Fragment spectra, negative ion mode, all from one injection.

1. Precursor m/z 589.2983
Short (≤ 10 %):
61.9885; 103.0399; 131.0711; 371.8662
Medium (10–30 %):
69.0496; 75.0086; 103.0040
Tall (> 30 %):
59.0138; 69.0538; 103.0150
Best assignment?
Small ions: 103.0399 C4H7O3-, 103.0040 C3H3O4-, 75.0086 C2H3O3-, 59.0138 C2H3O2-. Energy setting: 27.5.

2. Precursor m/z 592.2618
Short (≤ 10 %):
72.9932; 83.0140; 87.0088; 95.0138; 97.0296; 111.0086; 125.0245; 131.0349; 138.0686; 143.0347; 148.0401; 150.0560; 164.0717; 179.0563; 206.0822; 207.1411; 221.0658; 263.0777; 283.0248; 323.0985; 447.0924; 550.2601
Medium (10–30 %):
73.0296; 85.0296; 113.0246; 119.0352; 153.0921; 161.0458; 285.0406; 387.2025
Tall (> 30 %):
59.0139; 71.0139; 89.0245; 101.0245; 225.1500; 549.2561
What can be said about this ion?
Neutral losses: HNCO to 549.2561. Candidate ion formulas, none certain: C26H42NO14- (score 0.89, explains 100%). Under C26H42NO14-: fragments: 549.2561 C25H41O13-, 387.2025 C19H31O8-, 323.0985 C12H19O10-, 285.0406 C15H9O6-, 225.1500 C13H21O3-, 179.0563 C6H11O6-, 161.0458 C6H9O5-, 153.0921 C9H13O2-, 143.0347 C6H7O4-, 125.0245 C6H5O3-, 119.0352 C4H7O4-, 113.0246 C5H5O3-, 101.0245 C4H5O3-, 97.0296 C5H5O2-, 89.0245 C3H5O3-, 85.0296 C4H5O2-, 83.0140 C4H3O2-, 73.0296 C3H5O2-, 71.0139 C3H3O2-, 59.0139 C2H3O2-. Energy setting: 27.5.

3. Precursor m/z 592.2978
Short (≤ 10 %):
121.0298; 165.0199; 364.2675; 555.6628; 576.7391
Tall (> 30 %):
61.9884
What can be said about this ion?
Candidate ion formulas, none certain: C27H46NO13- (score 0.78, explains 75%). Energy setting: 27.5.

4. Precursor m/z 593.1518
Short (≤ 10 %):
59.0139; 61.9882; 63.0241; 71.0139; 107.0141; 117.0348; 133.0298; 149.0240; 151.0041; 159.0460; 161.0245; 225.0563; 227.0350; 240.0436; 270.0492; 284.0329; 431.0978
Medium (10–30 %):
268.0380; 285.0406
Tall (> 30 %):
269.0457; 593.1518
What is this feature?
Tentatively Apigenin 7-allosyl-(1->2)-glucoside, O=c1cc(-c2ccc(O)cc2)oc2cc(OC3OC(CO)C(O)C(O)C3OC3OC(CO)C(O)C(O)C3O)cc(O)c12 or a related isomer (C27H30O15, [M-H]-). Likely class: Flavonoids. (p = 0.52). Energy setting: 27.5.
Possible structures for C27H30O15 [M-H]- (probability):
  Apigenin 7-allosyl-(1->2)-glucoside, O=c1cc(-c2ccc(O)cc2)oc2cc(OC3OC(CO)C(O)C(O)C3OC3OC(CO)C(O)C(O)C3O)cc(O)c12: 0.10
  none of these: 0.90
Annotated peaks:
  268.0380: C15H8O5-•
  269.0457: C15H9O5-
  285.0406: C15H9O6-
  593.1518: C27H29O15- precursor

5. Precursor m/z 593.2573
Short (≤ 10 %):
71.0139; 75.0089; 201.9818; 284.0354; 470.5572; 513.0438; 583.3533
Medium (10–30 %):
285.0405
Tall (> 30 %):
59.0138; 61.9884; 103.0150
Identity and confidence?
Small ions: 71.0139 C3H3O2-, 59.0138 C2H3O2-. Candidate ion formulas, none certain: C25H41N2O14- (score 0.32, explains 80%). Energy setting: 27.5.

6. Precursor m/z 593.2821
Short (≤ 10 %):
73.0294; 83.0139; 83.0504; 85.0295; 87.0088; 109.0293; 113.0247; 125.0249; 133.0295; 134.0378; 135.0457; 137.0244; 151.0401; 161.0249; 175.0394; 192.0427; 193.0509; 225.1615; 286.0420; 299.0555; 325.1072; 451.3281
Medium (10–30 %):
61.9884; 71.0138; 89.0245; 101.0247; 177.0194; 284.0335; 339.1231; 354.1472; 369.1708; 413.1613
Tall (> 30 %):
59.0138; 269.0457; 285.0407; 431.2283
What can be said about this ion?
Ion formula probably C27H45O14-. (p = 0.79). Energy setting: 27.5.
Annotated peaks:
  59.0138: C2H3O2-
  71.0138: C3H3O2-
  73.0294: C3H5O2-
  83.0139: C4H3O2-
  83.0504: C5H7O-
  85.0295: C4H5O2-
  87.0088: C3H3O3-
  89.0245: C3H5O3-
  101.0247: C4H5O3-
  109.0293: C6H5O2-
  113.0247: C5H5O3-
  125.0249: C6H5O3-
  133.0295: C8H5O2-
  135.0457: C8H7O2-
  137.0244: C7H5O3-
  151.0401: C8H7O3-
  161.0249: C9H5O3-
  175.0394: C10H7O3-
  177.0194: C9H5O4-
  193.0509: C10H9O4-
  269.0457: C15H9O5-
  284.0335: C15H8O6-•
  285.0407: C15H9O6-
  299.0555: C16H11O6-
  325.1072: C19H17O5-
  431.2283: C21H35O9- (loss of C6H10O5)

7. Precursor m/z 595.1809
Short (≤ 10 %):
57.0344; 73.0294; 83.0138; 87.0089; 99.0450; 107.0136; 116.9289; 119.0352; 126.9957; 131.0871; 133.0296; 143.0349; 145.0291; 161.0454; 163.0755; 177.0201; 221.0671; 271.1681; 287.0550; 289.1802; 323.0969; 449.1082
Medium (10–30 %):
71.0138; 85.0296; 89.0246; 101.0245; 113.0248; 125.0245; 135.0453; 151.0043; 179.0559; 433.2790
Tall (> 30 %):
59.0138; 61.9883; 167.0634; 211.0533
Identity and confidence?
Small ions: 125.0245 C6H5O3-, 113.0248 C5H5O3-, 101.0245 C4H5O3-, 89.0246 C3H5O3-, 85.0296 C4H5O2-, 73.0294 C3H5O2-, 71.0138 C3H3O2-, 59.0138 C2H3O2-, 57.0344 C3H5O-. Often a marker: 89.0246 (lactate); isomers are possible. Energy setting: 27.5.

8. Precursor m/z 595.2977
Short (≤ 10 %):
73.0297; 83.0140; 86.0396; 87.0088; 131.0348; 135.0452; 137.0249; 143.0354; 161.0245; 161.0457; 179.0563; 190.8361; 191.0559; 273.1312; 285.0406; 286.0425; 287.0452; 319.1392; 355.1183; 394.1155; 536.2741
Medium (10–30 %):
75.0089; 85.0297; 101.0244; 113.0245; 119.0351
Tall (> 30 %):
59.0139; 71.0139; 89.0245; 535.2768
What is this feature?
Ion formula probably C27H47O14-. (p = 0.68). Energy setting: 27.5.
Annotated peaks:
  59.0139: C2H3O2-
  71.0139: C3H3O2-
  75.0089: C2H3O3-
  85.0297: C4H5O2-
  89.0245: C3H5O3-
  101.0244: C4H5O3-
  113.0245: C5H5O3-
  119.0351: C4H7O4-
  137.0249: C7H5O3-
  161.0457: C6H9O5-
  179.0563: C6H11O6-
  285.0406: C15H9O6-
  319.1392: C14H23O8-
  535.2768: C25H43O12- (loss of C2H4O2)

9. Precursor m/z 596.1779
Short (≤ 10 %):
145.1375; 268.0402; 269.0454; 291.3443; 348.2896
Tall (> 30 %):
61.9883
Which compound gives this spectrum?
Candidate ion formulas, none certain: C30H30NO12- (score 0.54, explains 77%). Energy setting: 27.5.

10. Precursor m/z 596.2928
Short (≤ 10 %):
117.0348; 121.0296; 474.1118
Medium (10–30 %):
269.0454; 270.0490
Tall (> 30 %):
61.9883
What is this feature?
Candidate ion formulas, none certain: C26H46NO14- (score 0.87, explains 95%); C27H50NO9S2- (score 0.10, explains 95%). Energy setting: 27.5.

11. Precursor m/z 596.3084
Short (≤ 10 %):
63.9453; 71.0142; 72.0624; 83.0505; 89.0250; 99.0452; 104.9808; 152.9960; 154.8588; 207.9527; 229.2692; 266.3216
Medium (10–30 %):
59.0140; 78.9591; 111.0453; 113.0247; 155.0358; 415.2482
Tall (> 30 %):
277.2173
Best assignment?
Small ions: 155.0358 C7H7O4-, 113.0247 C5H5O3-, 111.0453 C6H7O2-, 99.0452 C5H7O2-, 89.0250 C3H5O3-, 83.0505 C5H7O-, 71.0142 C3H3O2-, 59.0140 C2H3O2-. Often a marker: 113.0247 (hexuronic acid or hexose fragment); isomers are possible. Energy setting: 27.5.

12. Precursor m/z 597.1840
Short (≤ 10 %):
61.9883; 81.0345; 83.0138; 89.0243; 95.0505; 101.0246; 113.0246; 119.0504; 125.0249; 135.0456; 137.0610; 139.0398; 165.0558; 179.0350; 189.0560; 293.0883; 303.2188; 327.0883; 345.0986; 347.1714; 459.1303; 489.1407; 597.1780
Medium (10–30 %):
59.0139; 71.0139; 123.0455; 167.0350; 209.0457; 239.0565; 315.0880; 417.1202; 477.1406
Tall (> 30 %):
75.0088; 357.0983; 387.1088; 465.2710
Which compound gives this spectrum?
Tentatively Phloretin + C-Hex, C-Hex, O=C(CCc1ccc(O)cc1)c1c(O)c(C2OC(CO)C(O)C(O)C2O)c(O)c(C2OC(CO)C(O)C(O)C2O)c1O (C27H34O15, [M-H]-). (p = 0.51). Energy setting: 27.5.
Possible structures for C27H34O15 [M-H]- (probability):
  Phloretin + C-Hex, C-Hex, O=C(CCc1ccc(O)cc1)c1c(O)c(C2OC(CO)C(O)C(O)C2O)c(O)c(C2OC(CO)C(O)C(O)C2O)c1O: 0.51
  none of these: 0.49
Annotated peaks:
  59.0139: C2H3O2-
  71.0139: C3H3O2-
  75.0088: C2H3O3-
  81.0345: C5H5O-
  83.0138: C4H3O2-
  89.0243: C3H5O3-
  95.0505: C6H7O-
  101.0246: C4H5O3-
  113.0246: C5H5O3-
  119.0504: C8H7O-
  123.0455: C7H7O2-
  125.0249: C6H5O3-
  135.0456: C8H7O2-
  137.0610: C8H9O2-
  139.0398: C7H7O3-
  165.0558: C9H9O3-
  167.0350: C8H7O4-
  179.0350: C9H7O4-
  189.0560: C11H9O3-
  209.0457: C10H9O5-
  239.0565: C11H11O6-
  293.0883: C11H17O9-
  315.0880: C17H15O6-
  327.0883: C18H15O6-
  345.0986: C18H17O7-
  347.1714: C16H27O8-
  357.0983: C19H17O7-
  387.1088: C20H19O8-
  417.1202: C21H21O9- (loss of C6H12O6)
  459.1303: C23H23O10- (loss of C4H10O5)
  477.1406: C23H25O11- (loss of C4H8O4)
  489.1407: C24H25O11- (loss of C3H8O4)
  597.1780: C27H33O15- precursor

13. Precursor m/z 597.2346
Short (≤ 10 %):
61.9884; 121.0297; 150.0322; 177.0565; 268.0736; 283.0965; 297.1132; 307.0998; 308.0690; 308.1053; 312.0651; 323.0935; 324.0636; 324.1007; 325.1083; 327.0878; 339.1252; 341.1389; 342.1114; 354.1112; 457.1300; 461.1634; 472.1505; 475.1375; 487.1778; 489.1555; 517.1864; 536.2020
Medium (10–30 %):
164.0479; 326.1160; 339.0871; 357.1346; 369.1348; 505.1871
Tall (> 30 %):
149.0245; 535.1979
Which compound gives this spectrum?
Candidate ion formulas, none certain: C32H37O11- (score 0.86, explains 97%). The first would be C32H38O11 as [M-H]-. Under C32H37O11-: fragments: 535.1979 C30H31O9-, 517.1864 C30H29O8-, 505.1871 C29H29O8-, 487.1778 C29H27O7-, 369.1348 C21H21O6-, 357.1346 C20H21O6-, 341.1389 C20H21O5-, 339.0871 C19H15O6-, 327.0878 C18H15O6-, 325.1083 C19H17O5-, 323.0935 C19H15O5-, 297.1132 C18H17O4-, 177.0565 C10H9O3-, 149.0245 C8H5O3-. Energy setting: 27.5.

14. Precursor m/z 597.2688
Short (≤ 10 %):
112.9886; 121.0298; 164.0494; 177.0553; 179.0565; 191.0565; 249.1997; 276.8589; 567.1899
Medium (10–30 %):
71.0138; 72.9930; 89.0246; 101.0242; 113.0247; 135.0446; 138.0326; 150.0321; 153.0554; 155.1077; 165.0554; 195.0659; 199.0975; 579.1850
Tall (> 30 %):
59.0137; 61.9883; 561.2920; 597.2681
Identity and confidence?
Neutral losses: HCl to 561.2920. Small ions: 113.0247 C5H5O3-, 101.0242 C4H5O3-, 89.0246 C3H5O3-, 72.9930 C2HO3-, 71.0138 C3H3O2-, 59.0137 C2H3O2-. Often a marker: 113.0247 (hexuronic acid or hexose fragment), 89.0246 (lactate); isomers are possible. Energy setting: 27.5.

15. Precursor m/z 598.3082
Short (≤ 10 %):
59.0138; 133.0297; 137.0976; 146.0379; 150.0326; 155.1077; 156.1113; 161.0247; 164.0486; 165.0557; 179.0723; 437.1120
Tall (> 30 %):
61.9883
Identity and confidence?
Candidate ion formulas, none certain: C26H48NO14- (score 0.78, explains 90%). Energy setting: 27.5.

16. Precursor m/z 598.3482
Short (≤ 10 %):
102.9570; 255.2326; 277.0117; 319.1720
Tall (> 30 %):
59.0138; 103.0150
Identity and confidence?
Small ions: 59.0138 C2H3O2-. Candidate ion formulas, none certain: C33H48N3O7- (score 0.10, explains 95%). Energy setting: 27.5.

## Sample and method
Organism listed for the study: Clematis chinensis
Mass spectrometer: Q Exactive
Dataset: Reference metabolome of Clematis chinensis, several tissues, redundant spectra removed
